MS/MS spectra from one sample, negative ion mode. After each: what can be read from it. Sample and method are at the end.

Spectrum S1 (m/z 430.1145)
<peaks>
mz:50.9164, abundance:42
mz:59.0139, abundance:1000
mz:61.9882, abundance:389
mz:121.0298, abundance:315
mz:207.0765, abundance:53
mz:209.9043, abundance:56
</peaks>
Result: Ranked ion formulas (unconfirmed): C21H20NO9-, score 0.87. Under C21H20NO9-: assigned ions: 121.0298 C7H5O2-, 59.0139 C2H3O2-. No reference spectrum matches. Collision energy 27.5.

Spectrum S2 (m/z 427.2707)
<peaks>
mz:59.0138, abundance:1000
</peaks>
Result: Best ion formula, uncertain: C23H39O7-. Collision energy 27.5.
Fragment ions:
59.0138 C2H3O2-

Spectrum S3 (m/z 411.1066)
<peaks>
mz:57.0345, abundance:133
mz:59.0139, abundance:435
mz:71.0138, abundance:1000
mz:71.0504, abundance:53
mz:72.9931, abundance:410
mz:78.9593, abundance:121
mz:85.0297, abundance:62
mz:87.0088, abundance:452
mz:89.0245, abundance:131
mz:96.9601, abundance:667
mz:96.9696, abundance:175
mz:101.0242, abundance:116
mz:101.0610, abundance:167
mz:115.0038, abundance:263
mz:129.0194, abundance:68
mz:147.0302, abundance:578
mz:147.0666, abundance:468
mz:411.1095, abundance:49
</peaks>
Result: Low-mass fragments fit 147.0666 C6H11O4-, 147.0302 C5H7O5-, 129.0194 C5H5O4-, 115.0038 C4H3O4-, 101.0610 C5H9O2-, 101.0242 C4H5O3-, 89.0245 C3H5O3-, 87.0088 C3H3O3-, 85.0297 C4H5O2-, 72.9931 C2HO3-, 71.0504 C4H7O-, 71.0138 C3H3O2-, 59.0139 C2H3O2-, 57.0345 C3H5O-. No confident formula. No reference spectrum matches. Collision energy 27.5.

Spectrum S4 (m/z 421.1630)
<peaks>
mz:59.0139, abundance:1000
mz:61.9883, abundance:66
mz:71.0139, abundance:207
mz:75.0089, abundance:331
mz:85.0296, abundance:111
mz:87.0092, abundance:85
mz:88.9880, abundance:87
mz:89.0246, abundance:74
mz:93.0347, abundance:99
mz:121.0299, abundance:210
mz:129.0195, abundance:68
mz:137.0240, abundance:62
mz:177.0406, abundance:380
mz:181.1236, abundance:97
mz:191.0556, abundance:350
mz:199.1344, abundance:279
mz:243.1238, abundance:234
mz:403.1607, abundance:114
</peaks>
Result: Ranked ion formulas (unconfirmed): C18H30O9P-, score 0.72. If right, neutral C18H31O9P, [M-H]-. Under C18H30O9P-: fragments: 243.1238 C12H19O5-, 199.1344 C11H19O3-, 191.0556 C7H11O6-, 181.1236 C11H17O2-, 177.0406 C6H9O6-, 137.0240 C7H5O3-, 129.0195 C5H5O4-, 121.0299 C7H5O2-, 93.0347 C6H5O-, 89.0246 C3H5O3-, 88.9880 C2HO4-, 87.0092 C3H3O3-, 85.0296 C4H5O2-, 75.0089 C2H3O3-, 71.0139 C3H3O2-, 59.0139 C2H3O2-. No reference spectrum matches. Collision energy 27.5.

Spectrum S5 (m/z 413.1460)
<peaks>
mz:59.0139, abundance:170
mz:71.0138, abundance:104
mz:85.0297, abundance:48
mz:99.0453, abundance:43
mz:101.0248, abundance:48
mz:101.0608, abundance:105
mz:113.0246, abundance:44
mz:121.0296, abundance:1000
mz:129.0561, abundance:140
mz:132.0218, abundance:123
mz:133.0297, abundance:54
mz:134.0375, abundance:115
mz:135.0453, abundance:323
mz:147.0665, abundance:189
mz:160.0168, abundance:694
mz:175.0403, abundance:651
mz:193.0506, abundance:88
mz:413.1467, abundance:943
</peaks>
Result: Best ion formula, uncertain: C19H25O10-. Collision energy 27.5.
Fragment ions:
59.0139 C2H3O2-
71.0138 C3H3O2-
85.0297 C4H5O2-
99.0453 C5H7O2-
101.0248 C4H5O3-
101.0608 C5H9O2-
113.0246 C5H5O3-
121.0296 C7H5O2-
129.0561 C6H9O3-
133.0297 C8H5O2-
134.0375 C8H6O2-•
135.0453 C8H7O2-
147.0665 C6H11O4-
175.0403 C10H7O3-
193.0506 C10H9O4-
413.1467 C19H25O10- (precursor)

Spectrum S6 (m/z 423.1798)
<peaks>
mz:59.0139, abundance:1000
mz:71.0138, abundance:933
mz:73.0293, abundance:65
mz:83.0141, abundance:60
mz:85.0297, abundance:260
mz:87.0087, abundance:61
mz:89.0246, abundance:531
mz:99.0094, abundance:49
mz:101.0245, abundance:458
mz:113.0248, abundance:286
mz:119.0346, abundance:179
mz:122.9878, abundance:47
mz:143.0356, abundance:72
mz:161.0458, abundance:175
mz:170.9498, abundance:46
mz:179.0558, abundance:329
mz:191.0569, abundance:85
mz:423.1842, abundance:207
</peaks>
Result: Low-mass fragments fit 161.0458 C6H9O5-, 113.0248 C5H5O3-, 101.0245 C4H5O3-, 89.0246 C3H5O3-, 87.0087 C3H3O3-, 85.0297 C4H5O2-, 83.0141 C4H3O2-, 73.0293 C3H5O2-, 71.0138 C3H3O2-, 59.0139 C2H3O2-. Possible markers: 161.0458 (hexose fragment), 113.0248 (hexuronic acid or hexose fragment), 89.0246 (lactate). Ranked ion formulas (unconfirmed): C18H32O9P-, score 0.34; C25H27O6-, score 0.25; C17H31N2O8S-, score 0.10. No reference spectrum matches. Collision energy 27.5.

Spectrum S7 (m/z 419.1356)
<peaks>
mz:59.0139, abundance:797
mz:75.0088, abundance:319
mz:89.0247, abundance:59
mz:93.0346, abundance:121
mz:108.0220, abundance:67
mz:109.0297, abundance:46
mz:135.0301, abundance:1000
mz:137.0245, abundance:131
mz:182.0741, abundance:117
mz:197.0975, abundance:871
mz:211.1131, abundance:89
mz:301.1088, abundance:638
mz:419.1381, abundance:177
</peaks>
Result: Ranked ion formulas (unconfirmed): C21H23O9-, score 0.58; C22H19N4O5-, score 0.37. If right, neutral C21H24O9, [M-H]-. Under C21H23O9-: fragment formulas: 301.1088 C17H17O5-, 211.1131 C15H15O-, 197.0975 C14H13O-, 137.0245 C7H5O3-, 135.0301 C4H7O5-, 109.0297 C6H5O2-, 93.0346 C6H5O-, 89.0247 C3H5O3-, 75.0088 C2H3O3-, 59.0139 C2H3O2-. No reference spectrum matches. Collision energy 27.5.

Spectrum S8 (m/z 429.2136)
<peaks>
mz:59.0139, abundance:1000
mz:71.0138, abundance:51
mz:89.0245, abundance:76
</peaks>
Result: Ion C21H33O9-, likely [M-H]- of C21H34O9; structure open. Collision energy 27.5.
Fragment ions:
59.0139 C2H3O2-
71.0138 C3H3O2-
89.0245 C3H5O3-

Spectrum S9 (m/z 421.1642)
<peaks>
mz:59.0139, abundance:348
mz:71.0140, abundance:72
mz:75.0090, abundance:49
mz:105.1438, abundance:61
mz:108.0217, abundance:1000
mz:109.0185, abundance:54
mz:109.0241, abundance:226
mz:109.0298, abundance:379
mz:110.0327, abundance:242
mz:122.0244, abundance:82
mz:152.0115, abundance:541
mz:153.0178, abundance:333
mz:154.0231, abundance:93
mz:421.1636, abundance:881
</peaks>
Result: Low-mass fragments fit 109.0298 C6H5O2-, 71.0140 C3H3O2-, 59.0139 C2H3O2-. No confident formula. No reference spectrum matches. Collision energy 27.5.

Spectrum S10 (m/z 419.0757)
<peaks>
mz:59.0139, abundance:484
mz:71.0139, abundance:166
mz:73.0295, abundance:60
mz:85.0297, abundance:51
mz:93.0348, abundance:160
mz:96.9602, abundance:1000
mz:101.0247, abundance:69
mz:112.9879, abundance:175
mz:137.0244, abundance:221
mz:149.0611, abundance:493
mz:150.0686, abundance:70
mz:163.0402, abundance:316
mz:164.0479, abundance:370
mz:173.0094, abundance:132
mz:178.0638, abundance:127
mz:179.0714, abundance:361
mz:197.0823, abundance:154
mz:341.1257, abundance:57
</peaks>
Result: Reads as metal adduct ion. Collision energy 27.5.

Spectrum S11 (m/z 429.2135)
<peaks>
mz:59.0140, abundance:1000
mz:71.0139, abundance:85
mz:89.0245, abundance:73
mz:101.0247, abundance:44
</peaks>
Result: Ion C21H33O9-, likely [M-H]- of C21H34O9; structure open. Collision energy 27.5.
Fragment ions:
59.0140 C2H3O2-
71.0139 C3H3O2-
89.0245 C3H5O3-
101.0247 C4H5O3-

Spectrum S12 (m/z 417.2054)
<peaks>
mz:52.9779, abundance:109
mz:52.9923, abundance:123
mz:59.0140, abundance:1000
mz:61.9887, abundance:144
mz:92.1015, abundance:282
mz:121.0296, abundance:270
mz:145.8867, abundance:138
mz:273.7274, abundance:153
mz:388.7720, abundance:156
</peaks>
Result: Low-mass fragments fit 59.0140 C2H3O2-. Ranked ion formulas (unconfirmed): C19H33N2O6S-, score 0.14; C27H29O4-, score 0.11. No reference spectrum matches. Collision energy 27.5.

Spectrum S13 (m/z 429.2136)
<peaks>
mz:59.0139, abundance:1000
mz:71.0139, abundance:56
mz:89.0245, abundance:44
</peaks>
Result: Ion C21H33O9-, likely [M-H]- of C21H34O9; structure open. Collision energy 27.5.
Fragment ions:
59.0139 C2H3O2-
71.0139 C3H3O2-
89.0245 C3H5O3-

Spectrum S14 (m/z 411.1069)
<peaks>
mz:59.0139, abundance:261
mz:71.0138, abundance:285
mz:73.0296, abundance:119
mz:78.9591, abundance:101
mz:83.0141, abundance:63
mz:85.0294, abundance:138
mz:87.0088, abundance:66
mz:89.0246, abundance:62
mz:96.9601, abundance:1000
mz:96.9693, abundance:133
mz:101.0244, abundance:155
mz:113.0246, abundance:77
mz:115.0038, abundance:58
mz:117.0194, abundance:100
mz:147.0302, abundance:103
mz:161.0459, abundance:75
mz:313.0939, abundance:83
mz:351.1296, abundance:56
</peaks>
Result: Low-mass fragments fit 161.0459 C6H9O5-, 147.0302 C5H7O5-, 117.0194 C4H5O4-, 115.0038 C4H3O4-, 113.0246 C5H5O3-, 101.0244 C4H5O3-, 89.0246 C3H5O3-, 87.0088 C3H3O3-, 85.0294 C4H5O2-, 83.0141 C4H3O2-, 73.0296 C3H5O2-, 71.0138 C3H3O2-, 59.0139 C2H3O2-. No confident formula. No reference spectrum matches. Collision energy 27.5.

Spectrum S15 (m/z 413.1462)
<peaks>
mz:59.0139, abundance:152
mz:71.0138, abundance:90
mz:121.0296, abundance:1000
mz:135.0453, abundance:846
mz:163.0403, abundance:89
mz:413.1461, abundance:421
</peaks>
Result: Low-mass fragments fit 71.0138 C3H3O2-, 59.0139 C2H3O2-. Ranked ion formulas (unconfirmed): C19H25O10-, score 0.22. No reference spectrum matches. Collision energy 27.5.

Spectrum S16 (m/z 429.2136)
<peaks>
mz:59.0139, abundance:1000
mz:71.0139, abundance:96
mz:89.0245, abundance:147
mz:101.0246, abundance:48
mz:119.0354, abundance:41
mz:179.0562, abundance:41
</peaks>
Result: Ion C21H33O9-, likely [M-H]- of C21H34O9; structure open. Collision energy 27.5.
Fragment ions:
59.0139 C2H3O2-
71.0139 C3H3O2-
89.0245 C3H5O3-
101.0246 C4H5O3-
119.0354 C4H7O4-
179.0562 C6H11O6-

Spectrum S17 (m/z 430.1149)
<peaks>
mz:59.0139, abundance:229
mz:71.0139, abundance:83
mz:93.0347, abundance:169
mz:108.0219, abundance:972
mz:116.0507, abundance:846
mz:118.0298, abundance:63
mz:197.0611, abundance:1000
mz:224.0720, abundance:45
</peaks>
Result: Ranked ion formulas (unconfirmed): C21H20NO9-, score 0.82. If right, neutral C21H21NO9, [M-H]-. Under C21H20NO9-: assigned ions: 224.0720 C14H10NO2-, 197.0611 C13H9O2-, 118.0298 C7H4NO-, 116.0507 C8H6N-, 93.0347 C6H5O-, 71.0139 C3H3O2-, 59.0139 C2H3O2-. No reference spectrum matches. Collision energy 27.5.

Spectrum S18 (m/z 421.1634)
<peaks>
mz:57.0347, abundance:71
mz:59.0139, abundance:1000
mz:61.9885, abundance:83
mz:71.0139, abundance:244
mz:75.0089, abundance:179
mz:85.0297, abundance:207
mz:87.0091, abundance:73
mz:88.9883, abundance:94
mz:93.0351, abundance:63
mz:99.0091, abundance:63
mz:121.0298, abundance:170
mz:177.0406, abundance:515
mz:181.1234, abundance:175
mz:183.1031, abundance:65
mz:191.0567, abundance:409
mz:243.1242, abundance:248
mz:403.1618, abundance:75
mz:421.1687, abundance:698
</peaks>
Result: Ranked ion formulas (unconfirmed): C18H30O9P-, score 0.73. If right, neutral C18H31O9P, [M-H]-. Under C18H30O9P-: main product ions: 243.1242 C12H19O5-, 191.0567 C7H11O6-, 183.1031 C10H15O3-, 181.1234 C11H17O2-, 177.0406 C6H9O6-, 121.0298 C7H5O2-, 99.0091 C4H3O3-, 93.0351 C6H5O-, 88.9883 C2HO4-, 87.0091 C3H3O3-, 85.0297 C4H5O2-, 75.0089 C2H3O3-, 71.0139 C3H3O2-, 59.0139 C2H3O2-, 57.0347 C3H5O-. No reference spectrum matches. Collision energy 27.5.

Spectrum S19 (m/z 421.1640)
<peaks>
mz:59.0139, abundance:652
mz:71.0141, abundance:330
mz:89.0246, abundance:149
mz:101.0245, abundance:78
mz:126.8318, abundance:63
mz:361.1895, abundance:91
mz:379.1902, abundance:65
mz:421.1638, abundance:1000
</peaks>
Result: Low-mass fragments fit 101.0245 C4H5O3-, 89.0246 C3H5O3-, 71.0141 C3H3O2-, 59.0139 C2H3O2-. Possible markers: 89.0246 (lactate). Ranked ion formulas (unconfirmed): C25H25O6-, score 0.12. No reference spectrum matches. Collision energy 27.5.

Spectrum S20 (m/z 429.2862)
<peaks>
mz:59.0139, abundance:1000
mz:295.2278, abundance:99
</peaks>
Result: Best ion formula, uncertain: C23H41O7-. Collision energy 27.5.
Fragment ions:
59.0139 C2H3O2-
295.2278 C18H31O3-

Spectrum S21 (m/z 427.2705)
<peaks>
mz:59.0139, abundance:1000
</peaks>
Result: Best ion formula, uncertain: C23H39O7-. Collision energy 27.5.
Fragment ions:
59.0139 C2H3O2-

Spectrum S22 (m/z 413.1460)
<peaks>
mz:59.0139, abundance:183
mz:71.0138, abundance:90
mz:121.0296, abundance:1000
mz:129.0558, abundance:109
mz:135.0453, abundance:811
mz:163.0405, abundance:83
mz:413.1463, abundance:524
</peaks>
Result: Ranked ion formulas (unconfirmed): C19H25O10-, score 0.67; C20H21N4O6-, score 0.32. If right, neutral C19H26O10, [M-H]-. Under C19H25O10-: fragments: 163.0405 C9H7O3-, 135.0453 C8H7O2-, 129.0558 C6H9O3-, 121.0296 C7H5O2-, 71.0138 C3H3O2-, 59.0139 C2H3O2-. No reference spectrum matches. Collision energy 27.5.

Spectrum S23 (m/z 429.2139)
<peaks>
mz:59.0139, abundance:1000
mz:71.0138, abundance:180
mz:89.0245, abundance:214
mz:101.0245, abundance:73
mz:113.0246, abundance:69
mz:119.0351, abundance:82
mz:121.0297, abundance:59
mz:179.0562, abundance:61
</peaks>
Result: Ion C21H33O9-, likely [M-H]- of C21H34O9; structure open. Collision energy 27.5.
Fragment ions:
59.0139 C2H3O2-
71.0138 C3H3O2-
89.0245 C3H5O3-
101.0245 C4H5O3-
113.0246 C5H5O3-
119.0351 C4H7O4-
121.0297 C7H5O2-
179.0562 C6H11O6-

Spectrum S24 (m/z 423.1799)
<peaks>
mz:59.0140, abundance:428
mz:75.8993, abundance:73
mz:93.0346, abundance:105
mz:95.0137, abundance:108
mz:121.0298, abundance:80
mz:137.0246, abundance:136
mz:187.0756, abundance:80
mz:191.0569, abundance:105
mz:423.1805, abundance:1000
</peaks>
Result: Low-mass fragments fit 95.0137 C5H3O2-, 93.0346 C6H5O-, 59.0140 C2H3O2-. Possible markers: 93.0346 (phenolate). Ranked ion formulas (unconfirmed): C25H27O6-, score 0.39. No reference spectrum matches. Collision energy 27.5.

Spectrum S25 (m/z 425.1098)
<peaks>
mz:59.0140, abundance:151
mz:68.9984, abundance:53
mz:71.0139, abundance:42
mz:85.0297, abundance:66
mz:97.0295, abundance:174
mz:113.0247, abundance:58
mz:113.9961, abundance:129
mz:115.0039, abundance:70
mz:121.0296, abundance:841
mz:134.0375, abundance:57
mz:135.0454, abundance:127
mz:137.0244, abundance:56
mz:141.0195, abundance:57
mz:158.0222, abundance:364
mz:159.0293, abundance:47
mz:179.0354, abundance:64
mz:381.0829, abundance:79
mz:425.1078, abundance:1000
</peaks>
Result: Best ion formula, uncertain: C19H21O11-. Collision energy 27.5.
Fragment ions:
59.0140 C2H3O2-
68.9984 C3HO2-
71.0139 C3H3O2-
85.0297 C4H5O2-
97.0295 C5H5O2-
113.0247 C5H5O3-
113.9961 C4H2O4-•
115.0039 C4H3O4-
121.0296 C7H5O2-
135.0454 C8H7O2-
137.0244 C7H5O3-
141.0195 C6H5O4-
158.0222 C6H6O5-•
159.0293 C6H7O5-
179.0354 C9H7O4-
381.0829 C17H17O10- (C2H4O lost)
425.1078 C19H21O11- (precursor)

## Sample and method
Study organism: Prunus persica
Instrument: Q Exactive
Dataset: Reference metabolome of Prunus persica, several tissues, redundant spectra removed
